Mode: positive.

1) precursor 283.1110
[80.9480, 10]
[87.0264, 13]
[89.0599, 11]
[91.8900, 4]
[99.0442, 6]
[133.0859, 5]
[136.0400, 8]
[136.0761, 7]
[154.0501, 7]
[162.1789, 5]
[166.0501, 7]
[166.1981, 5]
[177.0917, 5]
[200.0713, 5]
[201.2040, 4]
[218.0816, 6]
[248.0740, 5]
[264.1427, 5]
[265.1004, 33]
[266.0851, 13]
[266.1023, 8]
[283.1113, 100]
Likely formula C13H18N2O3S ([M+H]+, ion C13H19N2O3S+). (p = 0.81). RT = 149 s.
Annotated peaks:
- 87.0264 = C4H7S+
- 99.0442 = C5H7O2+
- 136.0400 = C7H6NO2+
- 136.0761 = C8H10NO+
- 154.0501 = C7H8NO3+
- 166.0501 = C8H8NO3+
- 177.0917 = C11H13O2+
- 200.0713 = C12H10NO2+ loss of CH9NOS
- 218.0816 = C12H12NO3+ loss of CH7NS
- 248.0740 = C13H14NO2S+ loss of H2O + NH3
- 265.1004 = C13H17N2O2S+ loss of H2O
- 266.0851 = C13H16NO3S+ loss of NH3
- 283.1113 = C13H19N2O3S+ precursor

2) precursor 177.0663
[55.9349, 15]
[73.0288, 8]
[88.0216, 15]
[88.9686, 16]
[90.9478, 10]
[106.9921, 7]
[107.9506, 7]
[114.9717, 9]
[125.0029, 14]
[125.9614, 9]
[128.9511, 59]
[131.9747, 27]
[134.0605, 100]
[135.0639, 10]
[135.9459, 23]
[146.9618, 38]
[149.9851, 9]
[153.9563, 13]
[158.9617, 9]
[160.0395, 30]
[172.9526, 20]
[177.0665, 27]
Tentative composition C9H9N2O2+. Much of the strong signal is not assigned to this ion. RT = 40 s

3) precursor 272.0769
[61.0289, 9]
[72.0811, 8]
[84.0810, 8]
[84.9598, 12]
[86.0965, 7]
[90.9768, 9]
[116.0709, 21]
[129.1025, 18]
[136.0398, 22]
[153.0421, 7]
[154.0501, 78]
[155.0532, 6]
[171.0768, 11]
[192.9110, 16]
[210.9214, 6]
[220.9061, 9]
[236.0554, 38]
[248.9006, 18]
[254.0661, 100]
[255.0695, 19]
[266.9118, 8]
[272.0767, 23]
Likely formula C11H13NO7 ([M+H]+, ion C11H14NO7+). (p = 0.77). RT = 38 s.
Annotated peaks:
- 61.0289 = C2H5O2+
- 72.0811 = C4H10N+
- 84.0810 = C5H10N+
- 116.0709 = C5H10NO2+
- 136.0398 = C7H6NO2+
- 154.0501 = C7H8NO3+
- 236.0554 = C11H10NO5+ loss of 2 H2O
- 254.0661 = C11H12NO6+ loss of H2O
- 272.0767 = C11H14NO7+ precursor

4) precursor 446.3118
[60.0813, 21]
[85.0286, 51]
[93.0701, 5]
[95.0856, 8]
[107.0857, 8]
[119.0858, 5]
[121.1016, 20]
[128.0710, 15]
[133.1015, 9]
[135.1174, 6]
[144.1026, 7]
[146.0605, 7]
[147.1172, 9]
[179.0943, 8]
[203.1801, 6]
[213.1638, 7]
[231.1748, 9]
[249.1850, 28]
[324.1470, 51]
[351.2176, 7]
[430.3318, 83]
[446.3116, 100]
By mass alone: 147.1172 C11H15+, 144.1026 C7H14NO2+, 135.1174 C10H15+, 133.1015 C10H13+, 128.0710 C6H10NO2+, 121.1016 C9H13+, 119.0858 C9H11+, 107.0857 C8H11+, 95.0856 C7H11+, 93.0701 C7H9+, 85.0286 C4H5O2+, 60.0813 C3H10N+. Possible markers: 85.0286 (the acylcarnitine marker). RT = 204 s

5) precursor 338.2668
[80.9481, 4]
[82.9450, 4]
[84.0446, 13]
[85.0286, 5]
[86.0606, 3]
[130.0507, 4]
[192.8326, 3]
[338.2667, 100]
Tentative composition C18H37NNaO3+. Another ion of the same compound would help confirm this. (p = 0.77). RT = 265 s.
Annotated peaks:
- 84.0446 = C4H6NO+
- 85.0286 = C4H5O2+
- 86.0606 = C4H8NO+
- 338.2667 = C18H37NNaO3+ precursor

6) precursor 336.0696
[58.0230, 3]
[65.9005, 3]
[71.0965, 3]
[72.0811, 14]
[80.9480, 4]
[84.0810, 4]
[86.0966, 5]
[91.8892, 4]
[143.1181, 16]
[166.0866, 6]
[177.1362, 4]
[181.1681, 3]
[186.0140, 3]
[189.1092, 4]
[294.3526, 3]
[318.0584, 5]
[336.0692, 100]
Composition C13H15NNaO8+; not identified further. Another ion of the same compound would help confirm this. RT = 146 s

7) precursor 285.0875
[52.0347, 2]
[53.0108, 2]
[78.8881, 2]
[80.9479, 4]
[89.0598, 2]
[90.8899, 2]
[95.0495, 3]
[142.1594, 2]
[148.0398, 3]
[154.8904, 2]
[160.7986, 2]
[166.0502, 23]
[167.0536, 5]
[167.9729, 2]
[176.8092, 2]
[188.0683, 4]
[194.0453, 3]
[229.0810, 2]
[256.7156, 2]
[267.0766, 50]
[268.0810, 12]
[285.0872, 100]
Tentative composition C15H13N2O4+. (p = 0.65). RT = 140 s.
Possible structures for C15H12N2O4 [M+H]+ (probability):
- Griseoluteic acid, COc1ccc(CO)c2nc3cccc(C(=O)O)c3nc12: 20%
- none of these: 80%
Annotated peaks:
- 95.0495 = C6H7O+
- 148.0398 = C8H6NO2+
- 166.0502 = C8H8NO3+
- 194.0453 = C9H8NO4+ loss of C6H5N
- 267.0766 = C15H11N2O3+ loss of H2O
- 285.0872 = C15H13N2O4+ precursor

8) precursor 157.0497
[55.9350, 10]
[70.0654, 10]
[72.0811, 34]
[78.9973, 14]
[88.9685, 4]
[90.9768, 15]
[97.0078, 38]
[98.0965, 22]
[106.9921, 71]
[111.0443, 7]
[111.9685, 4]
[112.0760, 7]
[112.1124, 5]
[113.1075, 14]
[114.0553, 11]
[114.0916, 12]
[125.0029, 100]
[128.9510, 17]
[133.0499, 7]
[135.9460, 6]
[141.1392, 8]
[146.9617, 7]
Composition C7H9O4+; not identified further. May be an in-source fragment. Much of the strong signal is not assigned to this ion. RT = 217 s

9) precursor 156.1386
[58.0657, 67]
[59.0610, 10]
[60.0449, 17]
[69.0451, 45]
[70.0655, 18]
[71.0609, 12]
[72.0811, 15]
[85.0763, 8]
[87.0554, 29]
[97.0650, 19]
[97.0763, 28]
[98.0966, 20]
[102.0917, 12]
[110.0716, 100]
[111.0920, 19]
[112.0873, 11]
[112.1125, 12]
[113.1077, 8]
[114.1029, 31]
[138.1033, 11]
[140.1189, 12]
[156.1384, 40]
Likely formula C9H17NO ([M+H]+, ion C9H18NO+). RT = 492 s

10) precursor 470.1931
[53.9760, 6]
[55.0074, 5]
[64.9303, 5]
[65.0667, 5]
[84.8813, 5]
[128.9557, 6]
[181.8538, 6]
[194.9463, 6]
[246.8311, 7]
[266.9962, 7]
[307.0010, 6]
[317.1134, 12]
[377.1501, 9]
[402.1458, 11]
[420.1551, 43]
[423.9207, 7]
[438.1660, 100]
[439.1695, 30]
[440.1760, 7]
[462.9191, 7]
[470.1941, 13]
Tentative composition C24H28N3O7+. (p = 0.70). RT = 184 s.
Annotated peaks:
- 317.1134 = C16H17N2O5+
- 377.1501 = C22H21N2O4+ loss of C2H7NO3
- 402.1458 = C23H20N3O4+ loss of CH8O3
- 420.1551 = C23H22N3O5+ loss of CH6O2
- 438.1660 = C23H24N3O6+ loss of CH4O
- 470.1941 = C24H28N3O7+ precursor

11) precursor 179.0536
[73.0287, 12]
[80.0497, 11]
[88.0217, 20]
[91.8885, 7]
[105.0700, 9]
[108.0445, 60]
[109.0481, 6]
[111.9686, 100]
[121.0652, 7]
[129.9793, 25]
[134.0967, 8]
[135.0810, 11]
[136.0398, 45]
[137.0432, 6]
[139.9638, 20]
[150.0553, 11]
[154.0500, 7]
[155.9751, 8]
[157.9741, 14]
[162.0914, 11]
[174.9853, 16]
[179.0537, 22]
Tentative composition C9H8NO3+. The selected precursor is its M+1 isotope peak. RT = 122 s

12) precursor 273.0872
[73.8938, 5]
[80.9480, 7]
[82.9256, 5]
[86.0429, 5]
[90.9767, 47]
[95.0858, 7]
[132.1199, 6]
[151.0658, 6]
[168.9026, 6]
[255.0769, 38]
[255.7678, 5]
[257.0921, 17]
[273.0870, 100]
Composition C14H13N2O4+; not identified further. A better scan would help confirm this. RT = 222 s

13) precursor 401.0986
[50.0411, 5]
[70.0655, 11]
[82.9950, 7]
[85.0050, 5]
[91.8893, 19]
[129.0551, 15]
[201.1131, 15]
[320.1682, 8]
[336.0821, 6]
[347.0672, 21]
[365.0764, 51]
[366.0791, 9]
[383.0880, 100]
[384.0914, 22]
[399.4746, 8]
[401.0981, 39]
Losses from the precursor: H2O to 383.0880, 3 H2O to 347.0672. Tentative formulas, best first: C19H17N2O8+ (score 0.81, explains 54%). If right, neutral C19H16N2O8, [M+H]+. Assuming C19H17N2O8+: fragment formulas: 383.0880 C19H15N2O7+, 365.0764 C19H13N2O6+, 347.0672 C19H11N2O5+, 129.0551 C6H9O3+, 70.0655 C4H8N+. RT = 119 s

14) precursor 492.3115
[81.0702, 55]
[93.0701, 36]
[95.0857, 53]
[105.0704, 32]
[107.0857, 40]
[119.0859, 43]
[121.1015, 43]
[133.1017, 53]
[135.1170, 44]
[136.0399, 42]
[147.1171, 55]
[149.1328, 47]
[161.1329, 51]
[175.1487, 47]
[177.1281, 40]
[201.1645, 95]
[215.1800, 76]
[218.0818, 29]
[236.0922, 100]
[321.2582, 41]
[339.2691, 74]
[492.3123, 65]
Likely formula C31H45NO6 ([M+H-2H2O]+, ion C31H42NO4+). Likely class: Steroids and steroid derivatives. (p = 0.86). RT = 300 s.
Possible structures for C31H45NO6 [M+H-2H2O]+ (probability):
- CC(CCC(=O)Nc1ccc(O)c(C(=O)O)c1)C1CCC2C3CCC4CC(O)CCC4(C)C3CC(O)C12C (in silico): 12%
- CC(CCC(=O)Nc1ccc(O)c(C(=O)O)c1)C1CCC2C3C(O)CC4CC(O)CCC4(C)C3CCC12C: 5%
- none of these: 83%
Annotated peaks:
- 81.0702 = C6H9+
- 93.0701 = C7H9+
- 95.0857 = C7H11+
- 105.0704 = C8H9+
- 107.0857 = C8H11+
- 119.0859 = C9H11+
- 121.1015 = C9H13+
- 133.1017 = C10H13+
- 135.1170 = C10H15+
- 136.0399 = C7H6NO2+
- 147.1171 = C11H15+
- 149.1328 = C11H17+
- 161.1329 = C12H17+
- 175.1487 = C13H19+
- 177.1281 = C12H17O+
- 201.1645 = C15H21+
- 215.1800 = C16H23+
- 218.0818 = C12H12NO3+
- 236.0922 = C12H14NO4+
- 321.2582 = C24H33+
- 339.2691 = C24H35O+
- 492.3123 = C31H42NO4+ precursor

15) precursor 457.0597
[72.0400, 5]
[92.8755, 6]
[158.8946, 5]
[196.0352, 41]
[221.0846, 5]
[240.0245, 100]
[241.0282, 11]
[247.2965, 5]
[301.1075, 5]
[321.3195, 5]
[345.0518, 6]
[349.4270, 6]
Tentative formulas, best first: C22H17O9S+ (score 0.33, explains 60%); C14H21N2O11S2+ (score 0.09, explains 66%). RT = 116 s

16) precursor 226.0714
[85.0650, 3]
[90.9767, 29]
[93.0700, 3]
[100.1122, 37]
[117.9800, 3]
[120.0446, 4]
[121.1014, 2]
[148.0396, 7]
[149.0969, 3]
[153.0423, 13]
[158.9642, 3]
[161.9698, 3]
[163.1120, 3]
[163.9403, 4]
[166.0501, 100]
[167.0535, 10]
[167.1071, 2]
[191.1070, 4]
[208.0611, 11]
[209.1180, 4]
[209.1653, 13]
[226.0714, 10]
Tentative composition C10H12NO5+. Another ion of the same compound would help confirm this. (p = 0.79). RT = 141 s.
Annotated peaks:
- 148.0396 = C8H6NO2+ loss of C2H6O3
- 153.0423 = C7H7NO3+•
- 166.0501 = C8H8NO3+ loss of C2H4O2
- 208.0611 = C10H10NO4+ loss of H2O
- 226.0714 = C10H12NO5+ precursor

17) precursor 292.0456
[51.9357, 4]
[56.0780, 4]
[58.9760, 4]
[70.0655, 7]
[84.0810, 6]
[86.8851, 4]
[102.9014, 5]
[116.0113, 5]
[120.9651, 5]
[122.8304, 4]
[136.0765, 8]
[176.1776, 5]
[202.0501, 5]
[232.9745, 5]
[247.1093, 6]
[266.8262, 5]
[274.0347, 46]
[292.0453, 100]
Losses from the precursor: H2O to 274.0347. Tentative formulas, best first: C13H10NO7+ (score 0.93, explains 40%). If right, neutral C13H9NO7, [M+H]+. Assuming C13H10NO7+: fragment formulas: 274.0347 C13H8NO6+, 202.0501 C11H8NO3+. RT = 37 s

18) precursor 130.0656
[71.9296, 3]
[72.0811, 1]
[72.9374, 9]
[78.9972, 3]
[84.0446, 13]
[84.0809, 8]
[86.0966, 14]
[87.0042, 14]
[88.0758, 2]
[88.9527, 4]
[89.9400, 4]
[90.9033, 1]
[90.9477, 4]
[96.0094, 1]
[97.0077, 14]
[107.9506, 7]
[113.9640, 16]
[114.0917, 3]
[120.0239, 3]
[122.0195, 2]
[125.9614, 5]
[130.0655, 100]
Tentative composition C9H8N+. The call may need more than this one scan. RT = 42 s

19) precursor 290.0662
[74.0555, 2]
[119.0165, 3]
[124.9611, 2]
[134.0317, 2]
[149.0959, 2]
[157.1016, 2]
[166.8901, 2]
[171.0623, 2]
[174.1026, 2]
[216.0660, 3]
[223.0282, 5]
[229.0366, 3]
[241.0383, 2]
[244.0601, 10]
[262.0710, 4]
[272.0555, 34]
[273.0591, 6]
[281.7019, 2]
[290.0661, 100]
Likely formula C14H11NO6 ([M+H]+, ion C14H12NO6+). (p = 0.75). RT = 158 s.
Possible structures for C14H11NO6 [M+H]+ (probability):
- Cc1c(O)c2c(c3c1OC(C)(O)C3=O)C(=O)C=C(N)C2=O: 29%
- none of these: 71%
Annotated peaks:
- 216.0660 = C12H10NO3+ loss of C2H2O3
- 244.0601 = C13H10NO4+ loss of CH2O2
- 262.0710 = C13H12NO5+ loss of CO
- 272.0555 = C14H10NO5+ loss of H2O
- 290.0661 = C14H12NO6+ precursor

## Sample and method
Organism or sample type: Homo sapiens
Acquired on: Q Exactive
Preparation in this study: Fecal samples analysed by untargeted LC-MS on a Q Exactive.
Clinical group: inflammatory bowel disease
Material: feces
Project: IBD Stool Samples Metabolomics
Accession: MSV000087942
